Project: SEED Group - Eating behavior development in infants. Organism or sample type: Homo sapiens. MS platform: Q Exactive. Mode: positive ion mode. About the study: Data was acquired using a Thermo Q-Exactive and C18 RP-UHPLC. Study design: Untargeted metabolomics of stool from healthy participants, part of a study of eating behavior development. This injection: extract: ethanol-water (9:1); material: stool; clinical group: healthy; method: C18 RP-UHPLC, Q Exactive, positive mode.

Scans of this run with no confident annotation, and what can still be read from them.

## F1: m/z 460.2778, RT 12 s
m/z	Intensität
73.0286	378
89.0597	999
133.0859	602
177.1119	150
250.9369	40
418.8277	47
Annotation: By mass alone: 89.0597 C4H9O2+, 73.0286 C3H5O2+. Commonly read as 89.0597 (polyethylene glycol unit), though other structures fit.

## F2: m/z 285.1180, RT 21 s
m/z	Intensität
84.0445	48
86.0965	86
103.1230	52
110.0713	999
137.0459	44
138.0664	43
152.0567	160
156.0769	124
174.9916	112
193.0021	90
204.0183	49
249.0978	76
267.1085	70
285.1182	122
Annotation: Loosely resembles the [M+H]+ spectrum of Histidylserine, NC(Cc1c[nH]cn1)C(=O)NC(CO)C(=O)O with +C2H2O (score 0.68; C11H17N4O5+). By mass alone: 156.0769 C6H10N3O2+, 110.0713 C5H8N3+, 103.1230 C5H15N2+, 86.0965 C5H12N+. Commonly read as 110.0713 (histidine immonium), though other structures fit.

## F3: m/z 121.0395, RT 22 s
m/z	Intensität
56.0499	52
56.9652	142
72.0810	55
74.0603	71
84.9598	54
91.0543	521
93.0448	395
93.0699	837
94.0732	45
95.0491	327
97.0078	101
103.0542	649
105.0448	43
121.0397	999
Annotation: Composition C6H5N2O+; not identified further.

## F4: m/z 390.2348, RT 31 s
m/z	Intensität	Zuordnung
70.0654	90	C4H8N+
86.0964	360	C5H12N+
101.0709	132	C4H9N2O+
115.0867	110	C5H11N2O+
120.0804	84	C8H10N+
133.0968	91
149.0234	298	C8H5O3+
159.0764	606	C6H11N2O3+
166.0861	90	C9H12NO2+
176.1029	456	C6H14N3O3+
177.0433	92
187.1439	999	C9H19N2O2+
215.1392	261	C10H19N2O3+
291.0744	474
Annotation: Ion formula probably C16H32N5O6+. Confidence 0.60.

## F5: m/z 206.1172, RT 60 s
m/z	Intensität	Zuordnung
70.0654	940	C4H8N+
118.0650	121	C8H8N+
132.0807	59	C9H10N+
144.0807	148	C10H10N+
146.0599	940	C9H8NO+
147.0634	188
159.0916	95
170.0600	48
188.0705	999
189.0738	269
Annotation: Ion formula probably C12H16NO2+. Confidence 0.64.

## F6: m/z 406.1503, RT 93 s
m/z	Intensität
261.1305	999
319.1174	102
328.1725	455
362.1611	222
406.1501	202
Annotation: Formula candidates: C21H28NO3S2+ (score 0.77, explains 72%). If right, neutral C21H27NO3S2, [M+H]+. Assuming C21H28NO3S2+: main product ions: 362.1611 C20H28NOS2+, 328.1725 C20H26NOS+, 319.1174 C18H23OS2+, 261.1305 C16H21OS+. Neutral losses: CO2 to 362.1611.

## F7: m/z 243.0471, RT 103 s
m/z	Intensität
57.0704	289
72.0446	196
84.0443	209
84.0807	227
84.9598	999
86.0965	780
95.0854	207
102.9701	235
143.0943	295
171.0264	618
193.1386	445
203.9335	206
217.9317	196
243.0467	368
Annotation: By mass alone: 84.0443 C4H6NO+, 72.0446 C3H6NO+, 57.0704 C4H9+. Commonly read as 84.0443 (glutamate or glutamine fragment), though other structures fit.

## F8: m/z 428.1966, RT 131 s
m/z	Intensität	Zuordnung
88.0758	77	C4H10NO+
88.1123	42	C5H14N+
89.0598	163	C4H9O2+
100.0216	391	C4H6NS+
118.0320	43	C4H8NOS+
133.0860	92
146.0271	999	C5H8NO2S+
283.1749	63	C12H27O7+
428.1969	40	C17H34NO9S+ precursor
Annotation: C17H34NO9S+; most likely C17H33NO9S as [M+H]+. No structure assigned. Confidence 0.84.
Candidates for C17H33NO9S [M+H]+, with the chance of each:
O=C(O)C1CSC(COCCOCCOCCOCCOCCOCCO)N1 (in silico), p=0.22
something else, p=0.78

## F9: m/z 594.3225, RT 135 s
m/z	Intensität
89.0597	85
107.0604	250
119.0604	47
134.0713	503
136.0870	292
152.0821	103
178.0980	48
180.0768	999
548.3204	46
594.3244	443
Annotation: By mass alone: 152.0821 C7H10N3O+, 136.0870 C7H10N3+, 134.0713 C7H8N3+, 107.0604 C6H7N2+, 89.0597 C4H9O2+.

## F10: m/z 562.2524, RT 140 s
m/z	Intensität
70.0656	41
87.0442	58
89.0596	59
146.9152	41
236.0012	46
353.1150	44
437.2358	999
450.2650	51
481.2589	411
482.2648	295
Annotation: By mass alone: 89.0596 C4H9O2+, 87.0442 C4H7O2+.

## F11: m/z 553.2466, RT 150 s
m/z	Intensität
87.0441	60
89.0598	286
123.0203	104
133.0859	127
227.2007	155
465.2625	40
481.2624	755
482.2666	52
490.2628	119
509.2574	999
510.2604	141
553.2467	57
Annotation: Neutral losses: CO2 to 509.2574. By mass alone: 89.0598 C4H9O2+, 87.0441 C4H7O2+. Commonly read as 89.0598 (polyethylene glycol unit), though other structures fit.

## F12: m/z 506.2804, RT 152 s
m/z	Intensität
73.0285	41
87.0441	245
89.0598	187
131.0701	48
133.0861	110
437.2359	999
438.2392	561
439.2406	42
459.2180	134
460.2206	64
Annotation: By mass alone: 89.0598 C4H9O2+, 87.0441 C4H7O2+. Commonly read as 89.0598 (polyethylene glycol unit), though other structures fit.

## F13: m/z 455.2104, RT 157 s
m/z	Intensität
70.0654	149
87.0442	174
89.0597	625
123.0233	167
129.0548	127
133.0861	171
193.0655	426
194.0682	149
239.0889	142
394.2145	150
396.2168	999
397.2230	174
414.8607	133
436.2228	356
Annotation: By mass alone: 129.0548 C6H9O3+, 89.0597 C4H9O2+, 87.0442 C4H7O2+, 70.0654 C4H8N+. Commonly read as 89.0597 (polyethylene glycol unit), though other structures fit.

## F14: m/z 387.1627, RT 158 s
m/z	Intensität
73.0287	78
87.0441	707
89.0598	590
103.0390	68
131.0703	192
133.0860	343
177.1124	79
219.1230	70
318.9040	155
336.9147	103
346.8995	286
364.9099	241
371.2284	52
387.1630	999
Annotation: Formula candidates: C16H28NaO9+ (score 0.16, explains 64%). By mass alone: 131.0703 C6H11O3+, 103.0390 C4H7O3+, 89.0598 C4H9O2+, 87.0441 C4H7O2+, 73.0287 C3H5O2+. Commonly read as 89.0598 (polyethylene glycol unit), though other structures fit.

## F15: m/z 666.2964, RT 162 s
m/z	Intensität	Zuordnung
87.0439	77	C4H7O2+
89.0599	387	C4H9O2+
133.0859	193
163.0279	66
177.1115	62	C8H17O4+
189.0425	57
207.0541	83
233.0698	159
253.9588	43
277.0963	59
569.3141	999	C24H50NaO13+
570.3173	91
Annotation: Ion formula probably C24H53NNaO16S+. This ion alone may not settle the call. Confidence 0.56.

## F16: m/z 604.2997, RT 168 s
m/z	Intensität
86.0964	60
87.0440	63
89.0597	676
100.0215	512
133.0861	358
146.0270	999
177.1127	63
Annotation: By mass alone: 89.0597 C4H9O2+, 87.0440 C4H7O2+, 86.0964 C5H12N+. Commonly read as 89.0597 (polyethylene glycol unit), though other structures fit.

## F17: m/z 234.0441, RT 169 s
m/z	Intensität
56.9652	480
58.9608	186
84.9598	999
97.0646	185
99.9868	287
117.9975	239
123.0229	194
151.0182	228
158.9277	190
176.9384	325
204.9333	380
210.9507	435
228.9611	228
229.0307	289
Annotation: Probably not a sample metabolite as such: calcium adduct ion, CaC10H12NO3+. A better scan would help confirm this. Confidence 0.83.

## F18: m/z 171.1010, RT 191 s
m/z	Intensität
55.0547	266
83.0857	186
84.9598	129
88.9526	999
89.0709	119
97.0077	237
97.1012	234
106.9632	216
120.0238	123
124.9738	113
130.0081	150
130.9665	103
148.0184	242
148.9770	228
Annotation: Ion formula probably C9H15O3+. Some main peaks are unassigned, so the spectrum may be mixed.

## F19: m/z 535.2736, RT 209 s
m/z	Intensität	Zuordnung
71.0495	74	C4H7O+
73.0287	120	C3H5O2+
87.0442	552	C4H7O2+
89.0598	999	C4H9O2+
103.0391	188	C4H7O3+
131.0701	83	C6H11O3+
133.0860	529
166.0900	72
175.0967	77	C8H15O4+
177.1121	136	C8H17O4+
207.0544	75
488.2226	99
488.7240	67
535.2719	925	C23H44NaO12+ precursor
Annotation: C23H44NaO12+; most likely C23H44O12 as [M+Na]+. No structure assigned. This ion alone may not settle the call. Confidence 0.87.

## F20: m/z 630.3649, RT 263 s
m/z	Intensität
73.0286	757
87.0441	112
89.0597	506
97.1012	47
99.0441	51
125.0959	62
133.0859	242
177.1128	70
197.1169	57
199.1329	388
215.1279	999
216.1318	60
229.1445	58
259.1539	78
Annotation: By mass alone: 125.0959 C8H13O+, 99.0441 C5H7O2+, 89.0597 C4H9O2+, 87.0441 C4H7O2+, 73.0286 C3H5O2+. Commonly read as 89.0597 (polyethylene glycol unit), though other structures fit.

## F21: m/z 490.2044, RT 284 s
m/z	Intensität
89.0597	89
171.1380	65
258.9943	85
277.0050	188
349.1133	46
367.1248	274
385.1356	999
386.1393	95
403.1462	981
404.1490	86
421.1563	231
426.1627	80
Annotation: By mass alone: 171.1380 C10H19O2+, 89.0597 C4H9O2+.

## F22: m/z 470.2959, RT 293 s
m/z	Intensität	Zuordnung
59.0496	170	C3H7O+
73.0287	127	C3H5O2+
81.0700	77	C6H9+
87.0441	83	C4H7O2+
89.0597	139	C4H9O2+
99.0803	56	C6H11O+
117.0910	92	C6H13O2+
133.0854	60
143.1067	999	C8H15O2+
144.1101	45
171.1379	105	C10H19O2+
401.1306	316
419.1411	61
424.1455	100
Annotation: C21H44NO10+; most likely C21H40O10 as [M+NH4]+. No structure assigned. Confidence 0.89.
Candidates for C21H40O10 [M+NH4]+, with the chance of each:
CCCCCC(=O)OCCOCCOCCOCCOCCOCCOCCC(=O)O, p=0.10
CCCCCC(=O)OCCOCCOCCOCCOCCOCCOCC(=O)OC, p=0.06
something else, p=0.84

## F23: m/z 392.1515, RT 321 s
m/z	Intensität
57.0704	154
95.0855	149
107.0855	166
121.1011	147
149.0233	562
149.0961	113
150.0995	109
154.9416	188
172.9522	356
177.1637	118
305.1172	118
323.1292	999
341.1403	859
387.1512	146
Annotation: By mass alone: 149.0961 C10H13O+, 121.1011 C9H13+, 107.0855 C8H11+, 95.0855 C7H11+, 57.0704 C4H9+.

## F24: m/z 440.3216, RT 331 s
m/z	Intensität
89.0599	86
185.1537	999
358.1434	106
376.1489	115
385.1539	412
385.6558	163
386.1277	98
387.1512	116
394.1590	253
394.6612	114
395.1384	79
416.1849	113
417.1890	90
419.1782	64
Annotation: [M+NH4]+ of C21H42O8; a weak lead is CCCCCCCCC(=O)OCCOCCOCCOCCOCCOCCO or something close to it. Some main peaks are unassigned, so the spectrum may be mixed.

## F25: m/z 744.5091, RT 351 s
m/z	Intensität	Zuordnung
71.0859	95	C5H11+
73.0286	89	C3H5O2+
81.0702	69	C6H9+
87.0441	265	C4H7O2+
89.0598	690	C4H9O2+
95.0856	81	C7H11+
131.0706	79	C6H11O3+
133.0860	361
171.1378	102	C10H19O2+
177.1121	82	C8H17O4+
199.1691	999	C12H23O2+
227.2006	343	C14H27O2+
269.2105	174	C16H29O3+
325.2744	102	C20H37O3+
Annotation: Ion formula probably C36H74NO14+. Confidence 0.65.
Candidates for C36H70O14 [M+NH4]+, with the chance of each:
CCCCCCCCCC(=O)OCCOCCOCCOCCOCCOCCOCCOCCOCCOCCOCCOC(=O)CCC, p=0.14
C=COCCOCCOCCOCCOCCOCCOCCOCCOCCOCCOCCOCCOC(=O)CCCCCCCCC, p=0.07
CCCCCCCCCC(=O)OCCOCCOCCOCCOCCOCCOCCOCCOCCOCCOCC(=O)OC(C)(C)C, p=0.04
CCCCCCCCCCCC(=O)OCCOCCOCCOCCOCCOCCOCCOCCOCCOCCOCCOC(C)=O, p=0.04
CCCCCCCCCCCC(=O)OCCOCCOCCOCCOCCOCCOCCOCCOCCOCCOCCC(=O)OC, p=0.03
something else, p=0.68

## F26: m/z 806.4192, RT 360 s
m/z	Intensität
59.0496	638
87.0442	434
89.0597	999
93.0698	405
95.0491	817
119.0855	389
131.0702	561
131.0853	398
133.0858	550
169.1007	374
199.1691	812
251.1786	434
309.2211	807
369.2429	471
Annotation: By mass alone: 169.1007 C13H13+, 131.0853 C10H11+, 131.0702 C6H11O3+, 119.0855 C9H11+, 95.0491 C6H7O+, 93.0698 C7H9+, 89.0597 C4H9O2+, 87.0442 C4H7O2+, 59.0496 C3H7O+. Commonly read as 89.0597 (polyethylene glycol unit), though other structures fit.

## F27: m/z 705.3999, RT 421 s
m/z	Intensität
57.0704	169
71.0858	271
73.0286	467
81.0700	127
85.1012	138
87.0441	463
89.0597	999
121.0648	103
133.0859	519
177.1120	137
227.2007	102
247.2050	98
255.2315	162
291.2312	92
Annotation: Formula candidates: C42H57O9+ (score 0.66, explains 100%). If right, neutral C42H56O9, [M+H]+. Assuming C42H57O9+: fragments: 291.2312 C19H31O2+, 255.2315 C16H31O2+, 247.2050 C17H27O+, 227.2007 C14H27O2+, 121.0648 C8H9O+, 87.0441 C4H7O2+, 85.1012 C6H13+, 81.0700 C6H9+, 73.0286 C3H5O2+, 71.0858 C5H11+, 57.0704 C4H9+.

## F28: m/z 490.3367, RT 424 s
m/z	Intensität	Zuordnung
67.0545	211	C5H7+
81.0700	416	C6H9+
89.0597	495	C4H9O2+
95.0855	495	C7H11+
109.1011	314	C8H13+
121.1010	252	C9H13+
123.1167	248	C9H15+
133.0859	203
135.1167	226	C10H15+
149.1325	237	C11H17+
163.1481	236	C12H19+
233.2262	424	C17H29+
255.2316	999	C16H31O2+
256.2348	239
Annotation: C25H48NO8+; most likely C25H44O8 as [M+NH4]+. No structure assigned. Confidence 0.90.

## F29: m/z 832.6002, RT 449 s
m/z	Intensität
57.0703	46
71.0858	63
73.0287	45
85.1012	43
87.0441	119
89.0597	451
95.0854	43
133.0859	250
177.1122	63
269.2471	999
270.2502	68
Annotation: By mass alone: 89.0597 C4H9O2+, 87.0441 C4H7O2+, 71.0858 C5H11+. Commonly read as 89.0597 (polyethylene glycol unit), though other structures fit.

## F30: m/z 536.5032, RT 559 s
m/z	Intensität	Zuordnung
60.0448	999	C2H6NO+
262.2536	86	C18H32N+
263.2350	76
264.2686	82	C18H34N+
280.2632	502	C18H34NO+
298.2735	146	C18H36NO2+
Annotation: Composition C34H66NO3+; not identified further. Confidence 1.00.
